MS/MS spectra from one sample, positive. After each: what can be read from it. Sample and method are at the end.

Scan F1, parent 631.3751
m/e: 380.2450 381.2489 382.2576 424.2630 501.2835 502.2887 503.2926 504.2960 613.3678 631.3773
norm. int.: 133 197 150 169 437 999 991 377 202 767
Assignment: Formula: undetermined. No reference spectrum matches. Eluted at 6.2 min.

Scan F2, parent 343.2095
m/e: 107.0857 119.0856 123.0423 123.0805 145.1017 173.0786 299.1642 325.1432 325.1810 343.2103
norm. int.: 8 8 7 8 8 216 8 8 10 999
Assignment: Tentative composition C16H32NaO6+. Eluted at 8.0 min.
Annotated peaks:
173.0786: C6H14NaO4+
343.2103: precursor

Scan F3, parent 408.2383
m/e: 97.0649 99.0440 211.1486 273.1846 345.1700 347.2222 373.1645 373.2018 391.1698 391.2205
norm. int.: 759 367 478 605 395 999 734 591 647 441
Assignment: C22H34NO6+; most likely C22H30O6 as [M+NH4]+. No structure assigned. Eluted at 7.4 min.
Annotated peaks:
97.0649: C6H9O+
99.0440: C5H7O2+
211.1486: C16H19+
273.1846: C18H25O2+
345.1700: C20H25O5+ loss of C2H9NO
347.2222: C21H31O4+ loss of CH3NO2
373.2018: C22H29O5+ loss of H2O + NH3

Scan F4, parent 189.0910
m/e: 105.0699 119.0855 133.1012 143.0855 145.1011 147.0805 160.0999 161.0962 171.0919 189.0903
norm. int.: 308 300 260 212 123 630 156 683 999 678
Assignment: Ion formula C12H13O2+; adduct and structure open. Eluted at 5.6 min.
Annotated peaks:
105.0699: C8H9+ loss of C4H4O2
119.0855: C9H11+ loss of C3H2O2
133.1012: C10H13+ loss of C2O2
143.0855: C11H11+ loss of CH2O2
145.1011: C11H13+ loss of CO2
147.0805: C10H11O+ loss of C2H2O
161.0962: C11H13O+ loss of CO
189.0903: precursor

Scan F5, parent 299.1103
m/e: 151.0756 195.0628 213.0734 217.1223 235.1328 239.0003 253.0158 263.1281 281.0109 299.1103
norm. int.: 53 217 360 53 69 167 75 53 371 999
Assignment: Ion formula C12H20NaO7+; adduct and structure open. Eluted at 5.0 min.

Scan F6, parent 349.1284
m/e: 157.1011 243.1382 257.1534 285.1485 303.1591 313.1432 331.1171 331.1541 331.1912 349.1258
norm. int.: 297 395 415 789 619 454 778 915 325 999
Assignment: C18H21O7+; most likely C18H20O7 as [M+H]+. No structure assigned. Eluted at 6.4 min.
Annotated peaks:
157.1011: C12H13+
243.1382: C16H19O2+
331.1171: C18H19O6+ loss of H2O
349.1258: precursor

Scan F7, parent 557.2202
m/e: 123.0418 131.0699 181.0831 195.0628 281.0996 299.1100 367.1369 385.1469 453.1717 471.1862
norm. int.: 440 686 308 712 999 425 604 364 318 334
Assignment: Tentative composition C24H38NaO13+. Eluted at 8.1 min.
Annotated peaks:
123.0418: C5H8NaO2+
131.0699: C6H11O3+
181.0831: C8H14NaO3+
195.0628: C8H12NaO4+
281.0996: C12H18NaO6+
299.1100: C12H20NaO7+
367.1369: C16H24NaO8+
385.1469: C16H26NaO9+
471.1862: C22H31O11+ loss of C2H7NaO2

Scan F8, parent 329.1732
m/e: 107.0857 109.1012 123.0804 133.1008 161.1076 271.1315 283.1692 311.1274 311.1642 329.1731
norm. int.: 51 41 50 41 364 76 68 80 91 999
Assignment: Ion formula C18H26NaO4+; adduct and structure open. Another ion of the same compound would help confirm this. Eluted at 7.1 min.

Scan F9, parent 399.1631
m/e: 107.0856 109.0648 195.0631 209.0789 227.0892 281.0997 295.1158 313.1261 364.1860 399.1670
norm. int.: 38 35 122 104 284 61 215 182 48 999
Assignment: By mass alone: 109.0648 C7H9O+, 107.0856 C8H11+. Candidate ion formulas, none certain: C17H28NaO9+ 0.31. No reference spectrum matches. Eluted at 6.9 min.

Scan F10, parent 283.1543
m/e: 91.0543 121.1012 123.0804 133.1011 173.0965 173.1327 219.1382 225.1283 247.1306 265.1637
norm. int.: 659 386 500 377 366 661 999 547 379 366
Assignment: C15H23O5+; most likely C15H22O5 as [M+H]+. No structure assigned. Eluted at 8.4 min.
Annotated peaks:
91.0543: C7H7+
133.1011: C10H13+
173.0965: C12H13O+
173.1327: C13H17+
219.1382: C14H19O2+ loss of CH2O2 + H2O

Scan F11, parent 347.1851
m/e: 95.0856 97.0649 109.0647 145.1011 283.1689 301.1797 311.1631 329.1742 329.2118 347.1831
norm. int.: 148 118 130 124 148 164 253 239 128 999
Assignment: Neutral losses: H2O to 329.1742, 2 H2O to 311.1631, CH2O2 to 301.1797, CH2O2 + H2O to 283.1689. By mass alone: 145.1011 C11H13+, 109.0647 C7H9O+, 97.0649 C6H9O+, 95.0856 C7H11+. Formula: undetermined. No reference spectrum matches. Eluted at 9.1 min.

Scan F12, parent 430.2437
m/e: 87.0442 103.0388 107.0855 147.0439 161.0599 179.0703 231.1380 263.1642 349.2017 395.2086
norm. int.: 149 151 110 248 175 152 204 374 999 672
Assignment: C21H36NO8+; most likely C21H32O8 as [M+NH4]+. No structure assigned. Eluted at 7.8 min.
Annotated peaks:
87.0442: C4H7O2+
103.0388: C4H7O3+
107.0855: C8H11+
147.0439: C9H7O2+
161.0599: C10H9O2+
179.0703: C10H11O3+
231.1380: C15H19O2+
263.1642: C16H23O3+
349.2017: C20H29O5+ loss of CH7NO3

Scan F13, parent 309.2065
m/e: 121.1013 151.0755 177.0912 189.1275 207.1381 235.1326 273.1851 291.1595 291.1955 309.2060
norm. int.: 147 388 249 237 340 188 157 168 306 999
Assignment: Tentative composition C18H29O4+. This scan alone may not settle the call. Eluted at 7.5 min.
Annotated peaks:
151.0755: C9H11O2+
177.0912: C11H13O2+
189.1275: C13H17O+
207.1381: C13H19O2+
235.1326: C14H19O3+ loss of C4H10O
273.1851: C18H25O2+ loss of 2 H2O
291.1955: C18H27O3+ loss of H2O
309.2060: precursor

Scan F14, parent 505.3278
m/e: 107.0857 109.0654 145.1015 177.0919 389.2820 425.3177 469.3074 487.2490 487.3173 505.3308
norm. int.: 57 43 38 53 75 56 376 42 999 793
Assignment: Neutral losses: H2O to 487.3173, 2 H2O to 469.3074. By mass alone: 107.0857 C8H11+. Formula: undetermined. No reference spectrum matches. Eluted at 7.3 min.

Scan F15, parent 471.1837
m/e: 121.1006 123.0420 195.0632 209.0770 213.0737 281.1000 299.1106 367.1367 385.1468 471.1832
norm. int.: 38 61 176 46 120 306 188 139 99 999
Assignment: Formula: undetermined. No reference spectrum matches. Eluted at 7.3 min.

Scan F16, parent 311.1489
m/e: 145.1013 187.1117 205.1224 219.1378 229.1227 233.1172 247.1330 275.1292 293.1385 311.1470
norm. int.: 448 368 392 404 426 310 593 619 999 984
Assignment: Neutral losses: H2O to 293.1385, CH2O2 + H2O to 247.1330. By mass alone: 145.1013 C11H13+. Formula: undetermined. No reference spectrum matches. Eluted at 5.2 min.

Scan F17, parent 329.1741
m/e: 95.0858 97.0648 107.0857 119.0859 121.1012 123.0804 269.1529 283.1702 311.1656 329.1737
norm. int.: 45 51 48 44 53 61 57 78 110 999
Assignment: Tentative composition C20H25O4+. Eluted at 9.2 min.
Annotated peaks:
95.0858: C7H11+
97.0648: C6H9O+
107.0857: C8H11+
119.0859: C9H11+
269.1529: C18H21O2+ loss of C2H4O2
283.1702: C19H23O2+ loss of CH2O2
329.1737: precursor

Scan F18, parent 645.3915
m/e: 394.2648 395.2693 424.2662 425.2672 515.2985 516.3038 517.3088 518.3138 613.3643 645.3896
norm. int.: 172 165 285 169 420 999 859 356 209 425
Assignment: Neutral losses: CH4O to 613.3643. Formula: undetermined. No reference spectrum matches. Eluted at 7.1 min.

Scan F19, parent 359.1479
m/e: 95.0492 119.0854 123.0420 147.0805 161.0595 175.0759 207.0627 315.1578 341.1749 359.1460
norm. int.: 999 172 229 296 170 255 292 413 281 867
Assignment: Tentative composition C18H24NaO6+. Eluted at 8.6 min.
Annotated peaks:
95.0492: C6H7O+
119.0854: C9H11+
123.0420: C5H8NaO2+
147.0805: C10H11O+
161.0595: C10H9O2+
175.0759: C11H11O2+
207.0627: C9H12NaO4+
315.1578: C17H24NaO4+ loss of CO2
359.1460: precursor

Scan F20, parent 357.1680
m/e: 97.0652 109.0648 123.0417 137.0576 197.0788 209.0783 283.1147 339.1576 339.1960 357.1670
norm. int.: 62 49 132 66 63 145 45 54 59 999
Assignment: Tentative composition C19H26NaO5+. Another ion of the same compound would help confirm this. Eluted at 8.7 min.
Annotated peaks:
97.0652: C6H9O+
109.0648: C7H9O+
123.0417: C5H8NaO2+
137.0576: C6H10NaO2+
197.0788: C8H14NaO4+
209.0783: C9H14NaO4+
339.1576: C19H24NaO4+ loss of H2O
357.1670: precursor

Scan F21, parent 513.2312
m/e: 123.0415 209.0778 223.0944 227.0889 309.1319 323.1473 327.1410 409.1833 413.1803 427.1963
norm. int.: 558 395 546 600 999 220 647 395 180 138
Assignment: Formula: undetermined. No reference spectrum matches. Eluted at 9.0 min.

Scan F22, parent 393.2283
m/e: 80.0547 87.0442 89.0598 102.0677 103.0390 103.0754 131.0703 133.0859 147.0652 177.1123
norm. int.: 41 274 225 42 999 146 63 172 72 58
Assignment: By mass alone: 147.0652 C6H11O4+, 133.0859 C6H13O3+, 131.0703 C6H11O3+, 103.0754 C5H11O2+, 103.0390 C4H7O3+, 89.0598 C4H9O2+, 87.0442 C4H7O2+. Candidate ion formulas, none certain: C22H33O6+ 0.27. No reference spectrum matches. Eluted at 5.2 min.

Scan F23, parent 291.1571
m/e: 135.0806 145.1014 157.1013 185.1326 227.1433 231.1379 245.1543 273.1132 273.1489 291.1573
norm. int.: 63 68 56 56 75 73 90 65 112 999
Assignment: By mass alone: 135.0806 C9H11O+. Formula: undetermined. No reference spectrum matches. Eluted at 6.6 min.

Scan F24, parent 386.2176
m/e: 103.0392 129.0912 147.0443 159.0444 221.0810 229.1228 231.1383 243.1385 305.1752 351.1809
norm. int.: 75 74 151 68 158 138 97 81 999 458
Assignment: Tentative composition C19H32NO7+. Eluted at 7.7 min.
Annotated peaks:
103.0392: C4H7O3+
129.0912: C7H13O2+
147.0443: C9H7O2+
159.0444: C10H7O2+
243.1385: C16H19O2+
305.1752: C18H25O4+ loss of CH7NO3
351.1809: C19H27O6+ loss of H2O + NH3

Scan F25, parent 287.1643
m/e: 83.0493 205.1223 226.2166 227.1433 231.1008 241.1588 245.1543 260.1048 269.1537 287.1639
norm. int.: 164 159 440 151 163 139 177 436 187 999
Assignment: Ion formula C18H23O3+; adduct and structure open. Eluted at 8.3 min.
Annotated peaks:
83.0493: C5H7O+
205.1223: C13H17O2+ loss of C5H6O
227.1433: C16H19O+ loss of C2H4O2
231.1008: C14H15O3+ loss of C4H8
241.1588: C17H21O+ loss of CH2O2
245.1543: C16H21O2+ loss of C2H2O
269.1537: C18H21O2+ loss of H2O
287.1639: precursor

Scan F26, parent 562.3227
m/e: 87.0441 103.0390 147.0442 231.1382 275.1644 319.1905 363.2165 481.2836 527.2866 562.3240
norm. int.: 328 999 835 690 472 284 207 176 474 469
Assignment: C27H48NO11+; most likely C27H44O11 as [M+NH4]+. No structure assigned. Eluted at 8.0 min.
Annotated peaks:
87.0441: C4H7O2+
103.0390: C4H7O3+
147.0442: C9H7O2+
231.1382: C15H19O2+
275.1644: C17H23O3+
527.2866: C27H43O10+ loss of H2O + NH3
562.3240: precursor

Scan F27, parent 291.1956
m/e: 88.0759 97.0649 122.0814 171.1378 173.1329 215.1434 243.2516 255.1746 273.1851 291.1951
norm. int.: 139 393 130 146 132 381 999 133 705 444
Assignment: Ion formula C18H27O3+; adduct and structure open. Eluted at 8.8 min.
Annotated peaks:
97.0649: C6H9O+
171.1378: C10H19O2+
173.1329: C13H17+
215.1434: C15H19O+ loss of C3H8O2
255.1746: C18H23O+ loss of 2 H2O
273.1851: C18H25O2+ loss of H2O
291.1951: precursor

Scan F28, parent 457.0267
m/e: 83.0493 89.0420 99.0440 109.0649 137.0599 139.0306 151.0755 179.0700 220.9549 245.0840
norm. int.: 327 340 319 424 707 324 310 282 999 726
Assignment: By mass alone: 137.0599 C8H9O2+, 109.0649 C7H9O+, 99.0440 C5H7O2+, 83.0493 C5H7O+. Formula: undetermined. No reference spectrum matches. Eluted at 6.1 min.

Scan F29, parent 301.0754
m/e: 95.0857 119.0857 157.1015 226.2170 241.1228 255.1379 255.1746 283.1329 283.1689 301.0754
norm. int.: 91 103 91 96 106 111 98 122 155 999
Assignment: Reads as calcium adduct ion (CaC12H20NO3Cl+). Eluted at 8.4 min.

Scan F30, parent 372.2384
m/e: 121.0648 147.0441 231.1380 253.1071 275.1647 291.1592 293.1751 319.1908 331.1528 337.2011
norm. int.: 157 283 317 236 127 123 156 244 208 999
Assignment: C19H34NO6+; most likely C19H30O6 as [M+NH4]+. No structure assigned. Eluted at 7.6 min.
Annotated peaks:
121.0648: C8H9O+
147.0441: C9H7O2+
275.1647: C17H23O3+ loss of C2H11NO3
291.1592: C17H23O4+ loss of C2H11NO2
293.1751: C17H25O4+ loss of C2H9NO2
319.1908: C19H27O4+ loss of 2 H2O + NH3
337.2011: C19H29O5+ loss of H2O + NH3

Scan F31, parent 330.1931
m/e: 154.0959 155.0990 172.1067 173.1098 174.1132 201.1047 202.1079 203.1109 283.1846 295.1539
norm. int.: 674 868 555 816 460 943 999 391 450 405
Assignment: By mass alone: 174.1132 C8H16NO3+. Formula: undetermined. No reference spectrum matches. Eluted at 5.9 min.

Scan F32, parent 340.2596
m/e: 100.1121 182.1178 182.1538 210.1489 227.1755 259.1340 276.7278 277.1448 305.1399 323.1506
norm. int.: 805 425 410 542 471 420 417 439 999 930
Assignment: By mass alone: 100.1121 C6H14N+. Formula: undetermined. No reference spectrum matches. Eluted at 5.5 min.

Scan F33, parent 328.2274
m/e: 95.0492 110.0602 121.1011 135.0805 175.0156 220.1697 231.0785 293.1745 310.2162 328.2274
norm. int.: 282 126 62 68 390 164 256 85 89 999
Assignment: Ion formula C21H30NO2+; adduct and structure open. Eluted at 7.6 min.
Annotated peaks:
95.0492: C6H7O+
110.0602: C6H8NO+
135.0805: C9H11O+
220.1697: C14H22NO+
310.2162: C21H28NO+ loss of H2O
328.2274: precursor

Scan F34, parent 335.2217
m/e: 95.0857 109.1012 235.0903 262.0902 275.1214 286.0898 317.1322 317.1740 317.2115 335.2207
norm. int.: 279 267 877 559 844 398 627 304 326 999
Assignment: C20H31O4+; most likely C20H30O4 as [M+H]+. No structure assigned. Eluted at 9.2 min.
Annotated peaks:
95.0857: C7H11+
109.1012: C8H13+
317.2115: C20H29O3+ loss of H2O
335.2207: precursor

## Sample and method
Source given for the study: environmental samples
Acquired on: Q Exactive
Extract: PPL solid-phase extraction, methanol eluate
Setting: dark incubation experiment
Material: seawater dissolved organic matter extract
Project: Non-targeted Environmental Metabolomics of Marine DOM - EXPORTS 2018
